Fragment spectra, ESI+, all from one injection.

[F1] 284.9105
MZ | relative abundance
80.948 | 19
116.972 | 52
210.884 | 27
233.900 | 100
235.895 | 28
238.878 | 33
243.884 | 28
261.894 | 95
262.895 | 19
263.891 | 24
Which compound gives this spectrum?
Likely inorganic or metal-containing ion. (p = 0.80). RT 7.3 min.

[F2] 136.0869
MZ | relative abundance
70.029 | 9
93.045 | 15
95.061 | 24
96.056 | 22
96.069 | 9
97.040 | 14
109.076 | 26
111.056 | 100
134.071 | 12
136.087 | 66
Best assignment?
Best ion formula, uncertain: C7H10N3+. RT 7.3 min.

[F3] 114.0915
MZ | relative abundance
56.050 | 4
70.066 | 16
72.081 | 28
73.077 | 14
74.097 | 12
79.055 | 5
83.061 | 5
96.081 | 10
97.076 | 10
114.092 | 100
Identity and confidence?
Likely formula C6H11NO ([M+H]+, ion C6H12NO+). (p = 0.74). RT 7.3 min.
Annotated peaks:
- m/z 114.092 C6H12NO+ precursor
- m/z 96.081 C6H10N+ (loss of H2O)
- m/z 79.055 C6H7+ (loss of H2O + NH3)
- m/z 72.081 C4H10N+ (loss of C2H2O)
- m/z 70.066 C4H8N+ (loss of C2H4O)
- m/z 56.050 C3H6N+ (loss of C3H6O)

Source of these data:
Mass spectrometer: Q Exactive
Run type: blank
Dataset: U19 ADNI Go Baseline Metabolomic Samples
